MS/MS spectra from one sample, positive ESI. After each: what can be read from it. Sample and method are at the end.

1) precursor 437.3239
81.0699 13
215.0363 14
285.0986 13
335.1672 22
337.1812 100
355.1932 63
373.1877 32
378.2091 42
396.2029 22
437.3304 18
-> By mass alone: 81.0699 C6H9+. tR 429 s.

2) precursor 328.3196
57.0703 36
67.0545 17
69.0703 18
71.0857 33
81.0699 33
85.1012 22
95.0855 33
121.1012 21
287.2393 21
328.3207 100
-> Tentative composition C20H42NO2+. A better scan would help confirm this. tR 427 s.
Peak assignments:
- 57.0703 = C4H9+
- 67.0545 = C5H7+
- 69.0703 = C5H9+
- 71.0857 = C5H11+
- 81.0699 = C6H9+
- 85.1012 = C6H13+
- 95.0855 = C7H11+
- 121.1012 = C9H13+
- 328.3207 = C20H42NO2+ (precursor)

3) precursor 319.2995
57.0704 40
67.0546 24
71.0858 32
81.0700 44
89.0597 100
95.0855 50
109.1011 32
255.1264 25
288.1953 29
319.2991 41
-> The ion is C22H39O+. A better scan would help confirm this. tR 430 s.
Peak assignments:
- 57.0704 = C4H9+
- 67.0546 = C5H7+
- 71.0858 = C5H11+
- 81.0700 = C6H9+
- 95.0855 = C7H11+
- 109.1011 = C8H13+
- 319.2991 = C22H39O+ (precursor)

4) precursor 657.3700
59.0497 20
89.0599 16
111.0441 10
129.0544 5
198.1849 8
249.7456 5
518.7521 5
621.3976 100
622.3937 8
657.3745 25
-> By mass alone: 111.0441 C6H7O2+, 89.0599 C4H9O2+, 59.0497 C3H7O+. Often a marker: 89.0599 (polyethylene glycol unit); isomers are possible. tR 453 s.

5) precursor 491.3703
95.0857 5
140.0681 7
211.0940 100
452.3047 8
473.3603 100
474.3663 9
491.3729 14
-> Tentative formulas, best first: C28H52NaO5+, score 0.67. The first would be C28H52O5 as [M+Na]+. Assuming C28H52NaO5+: assigned ions: 473.3603 C28H50NaO4+, 211.0940 C9H16NaO4+, 95.0857 C7H11+. Losses from the precursor: H2O to 473.3603. tR 454 s.

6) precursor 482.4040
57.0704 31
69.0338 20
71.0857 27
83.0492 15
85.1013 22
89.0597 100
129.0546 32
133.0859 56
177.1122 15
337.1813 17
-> C25H56NO7+; most likely C25H52O7 as [M+NH4]+. No structure assigned. Class: Organooxygen compounds. A better scan would help confirm this. tR 453 s.
Peak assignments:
- 57.0704 = C4H9+
- 69.0338 = C4H5O+
- 71.0857 = C5H11+
- 83.0492 = C5H7O+
- 85.1013 = C6H13+
- 129.0546 = C6H9O3+
Possible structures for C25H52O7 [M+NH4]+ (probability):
- CCCCCCCCCCCCCOCCOCCOCCOCCOCCOCCO: 43%
- none of these: 57%

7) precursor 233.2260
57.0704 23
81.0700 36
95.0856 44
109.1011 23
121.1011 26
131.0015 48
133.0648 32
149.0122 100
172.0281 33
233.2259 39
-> Tentative composition C17H29+. tR 414 s.

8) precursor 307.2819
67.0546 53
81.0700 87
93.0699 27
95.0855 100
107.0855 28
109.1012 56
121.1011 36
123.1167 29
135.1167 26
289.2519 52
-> Tentative composition C20H36NO+. The selected precursor is its M+1 isotope peak. tR 454 s.

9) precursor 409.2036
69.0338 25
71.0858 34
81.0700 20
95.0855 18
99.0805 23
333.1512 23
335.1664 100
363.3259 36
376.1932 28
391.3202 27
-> By mass alone: 99.0805 C6H11O+, 95.0855 C7H11+, 81.0700 C6H9+, 71.0858 C5H11+, 69.0338 C4H5O+. tR 448 s.

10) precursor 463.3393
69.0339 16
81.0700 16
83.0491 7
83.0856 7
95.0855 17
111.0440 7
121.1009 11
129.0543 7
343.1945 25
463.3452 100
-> By mass alone: 129.0543 C6H9O3+, 121.1009 C9H13+, 111.0440 C6H7O2+, 95.0855 C7H11+, 83.0856 C6H11+, 83.0491 C5H7O+, 81.0700 C6H9+, 69.0339 C4H5O+. tR 447 s.

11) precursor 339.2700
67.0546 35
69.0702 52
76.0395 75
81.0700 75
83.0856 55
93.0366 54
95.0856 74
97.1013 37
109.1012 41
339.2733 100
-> By mass alone: 109.1012 C8H13+, 97.1013 C7H13+, 95.0856 C7H11+, 83.0856 C6H11+, 81.0700 C6H9+, 76.0395 C2H6NO2+, 69.0702 C5H9+, 67.0546 C5H7+. tR 451 s.

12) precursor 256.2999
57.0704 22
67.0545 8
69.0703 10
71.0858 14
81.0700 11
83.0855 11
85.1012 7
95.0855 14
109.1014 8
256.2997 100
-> C17H38N+; most likely C17H34 as [M+NH4]+. No structure assigned. tR 416 s.

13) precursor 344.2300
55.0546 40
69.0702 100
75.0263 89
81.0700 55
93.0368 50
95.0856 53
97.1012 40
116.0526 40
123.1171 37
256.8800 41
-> By mass alone: 123.1171 C9H15+, 97.1012 C7H13+, 95.0856 C7H11+, 81.0700 C6H9+, 69.0702 C5H9+, 55.0546 C4H7+. tR 446 s.

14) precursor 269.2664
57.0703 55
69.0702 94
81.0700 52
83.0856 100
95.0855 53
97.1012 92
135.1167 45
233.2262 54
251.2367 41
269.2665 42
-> The ion is C17H34NO+. The selected precursor is its M+1 isotope peak. tR 445 s.

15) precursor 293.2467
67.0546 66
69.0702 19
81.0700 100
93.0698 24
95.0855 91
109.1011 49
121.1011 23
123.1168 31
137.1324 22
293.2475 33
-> A weak lead: FA 18:3 methyl ester, C19H32O2, [M+H]+. tR 429 s.
Peak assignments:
- 67.0546 = C5H7+
- 69.0702 = C5H9+
- 81.0700 = C6H9+
- 93.0698 = C7H9+
- 95.0855 = C7H11+ loss of C12H22O2
- 109.1011 = C8H13+ loss of C11H20O2
- 121.1011 = C9H13+ loss of C10H20O2
- 123.1168 = C9H15+ loss of C10H18O2
- 137.1324 = C10H17+ loss of C9H16O2
- 293.2475 = C19H33O2+ (precursor)

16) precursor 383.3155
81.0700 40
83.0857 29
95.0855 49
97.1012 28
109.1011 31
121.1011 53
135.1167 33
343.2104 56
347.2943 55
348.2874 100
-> The ion is C23H43O4+. tR 420 s.
Peak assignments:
- 81.0700 = C6H9+
- 83.0857 = C6H11+
- 95.0855 = C7H11+
- 97.1012 = C7H13+
- 109.1011 = C8H13+
- 121.1011 = C9H13+
- 135.1167 = C10H15+
- 347.2943 = C23H39O2+ loss of 2 H2O
Possible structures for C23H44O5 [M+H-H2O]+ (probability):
- 12-hydroxytricosanedioic acid, O=C(O)CCCCCCCCCCC(O)CCCCCCCCCCC(=O)O: 4%
- none of these: 96%

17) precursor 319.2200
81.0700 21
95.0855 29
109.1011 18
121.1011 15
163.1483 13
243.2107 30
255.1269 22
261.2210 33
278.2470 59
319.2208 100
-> By mass alone: 163.1483 C12H19+, 121.1011 C9H13+, 109.1011 C8H13+, 95.0855 C7H11+, 81.0700 C6H9+. tR 413 s.

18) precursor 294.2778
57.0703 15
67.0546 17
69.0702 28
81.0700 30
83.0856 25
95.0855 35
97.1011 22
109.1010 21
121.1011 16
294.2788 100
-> Tentative formulas, best first: C19H36NO+, score 0.42. By mass alone: 121.1011 C9H13+, 109.1010 C8H13+, 97.1011 C7H13+, 95.0855 C7H11+, 83.0856 C6H11+, 81.0700 C6H9+, 69.0702 C5H9+, 67.0546 C5H7+, 57.0703 C4H9+. tR 454 s.

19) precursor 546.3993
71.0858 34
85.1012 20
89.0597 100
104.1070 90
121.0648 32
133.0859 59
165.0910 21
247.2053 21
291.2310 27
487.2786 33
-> Tentative composition C29H56NO8+. tR 417 s.
Peak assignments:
- 71.0858 = C5H11+
- 85.1012 = C6H13+
- 121.0648 = C8H9O+
- 165.0910 = C10H13O2+
- 247.2053 = C17H27O+
- 291.2310 = C19H31O2+

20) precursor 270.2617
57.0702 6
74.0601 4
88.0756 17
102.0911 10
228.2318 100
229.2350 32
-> By mass alone: 57.0702 C4H9+. tR 409 s.

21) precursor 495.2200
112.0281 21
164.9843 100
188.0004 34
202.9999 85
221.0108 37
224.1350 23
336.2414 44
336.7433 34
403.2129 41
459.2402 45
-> No annotation. tR 444 s.

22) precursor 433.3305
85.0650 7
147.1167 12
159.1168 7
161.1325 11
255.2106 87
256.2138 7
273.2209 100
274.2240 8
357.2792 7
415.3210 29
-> [M+H]+ of C27H44O4; a weak lead is Barbourgenin, CC1C2C(CC3C4CCC5CC(O)CCC5(C)C4CCC32C)OC12CCC(CO)CO2 or something close to it. tR 412 s.
Peak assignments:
- 85.0650 = C5H9O+
- 147.1167 = C11H15+
- 159.1168 = C12H15+
- 161.1325 = C12H17+
- 255.2106 = C19H27+ loss of C8H18O4
- 273.2209 = C19H29O+ loss of C8H16O3
- 357.2792 = C24H37O2+ loss of C3H8O2
- 415.3210 = C27H43O3+ loss of H2O

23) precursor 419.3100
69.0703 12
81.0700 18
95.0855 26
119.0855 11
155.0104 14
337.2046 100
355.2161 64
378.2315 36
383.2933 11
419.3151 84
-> By mass alone: 119.0855 C9H11+, 95.0855 C7H11+, 81.0700 C6H9+, 69.0703 C5H9+. tR 445 s.

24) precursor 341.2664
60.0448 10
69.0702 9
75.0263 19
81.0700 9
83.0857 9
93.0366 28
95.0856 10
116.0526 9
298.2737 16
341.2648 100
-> The ion is C18H38NaO4+. This ion alone may not settle the call. tR 432 s.

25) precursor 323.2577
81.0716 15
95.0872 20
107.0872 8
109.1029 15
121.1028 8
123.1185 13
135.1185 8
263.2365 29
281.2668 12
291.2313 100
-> The ion is C20H35O3+. A better scan would help confirm this. tR 442 s.
Peak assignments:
- 263.2365 = C18H31O+ loss of C2H4O2
- 291.2313 = C19H31O2+ loss of CH4O

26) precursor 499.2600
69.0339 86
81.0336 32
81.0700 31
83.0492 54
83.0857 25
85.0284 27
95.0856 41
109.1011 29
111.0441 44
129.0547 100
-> Tentative formulas, best first: C29H40O5P+, score 0.24. By mass alone: 129.0547 C6H9O3+, 111.0441 C6H7O2+, 109.1011 C8H13+, 95.0856 C7H11+, 85.0284 C4H5O2+, 83.0857 C6H11+, 83.0492 C5H7O+, 81.0700 C6H9+, 81.0336 C5H5O+, 69.0339 C4H5O+. tR 446 s.

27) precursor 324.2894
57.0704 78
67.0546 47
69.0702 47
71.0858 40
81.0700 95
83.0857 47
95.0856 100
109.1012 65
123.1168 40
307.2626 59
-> C20H38NO2+; most likely C20H34O2 as [M+NH4]+. No structure assigned. tR 411 s.
Peak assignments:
- 57.0704 = C4H9+
- 67.0546 = C5H7+
- 69.0702 = C5H9+
- 71.0858 = C5H11+
- 81.0700 = C6H9+
- 83.0857 = C6H11+
- 95.0856 = C7H11+
- 109.1012 = C8H13+
- 123.1168 = C9H15+
- 307.2626 = C20H35O2+ loss of NH3

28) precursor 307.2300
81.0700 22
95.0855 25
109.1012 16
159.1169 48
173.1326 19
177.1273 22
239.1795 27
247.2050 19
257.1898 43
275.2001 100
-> By mass alone: 95.0855 C7H11+, 81.0700 C6H9+. tR 437 s.

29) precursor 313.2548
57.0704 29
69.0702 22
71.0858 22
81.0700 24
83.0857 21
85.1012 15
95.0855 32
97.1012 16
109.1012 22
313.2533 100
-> By mass alone: 109.1012 C8H13+, 97.1012 C7H13+, 95.0855 C7H11+, 85.1012 C6H13+, 83.0857 C6H11+, 81.0700 C6H9+, 71.0858 C5H11+, 69.0702 C5H9+, 57.0704 C4H9+. tR 455 s.

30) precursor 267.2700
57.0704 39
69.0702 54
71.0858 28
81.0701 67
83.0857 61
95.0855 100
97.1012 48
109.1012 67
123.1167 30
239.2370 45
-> By mass alone: 123.1167 C9H15+, 109.1012 C8H13+, 97.1012 C7H13+, 95.0855 C7H11+, 83.0857 C6H11+, 81.0701 C6H9+, 71.0858 C5H11+, 69.0702 C5H9+, 57.0704 C4H9+. tR 440 s.

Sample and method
Source: Mus musculus
MS platform: Q Exactive
Sample metadata: extract: methanol-water (4:1); treatment: sleep deprivation; material: serum; method: C18 reverse phase, positive mode, Q Exactive; strain: C57BL/6N
Dataset: ONR Primary - plasma
Keywords: sleep, GNPS, plasma, metabolomics
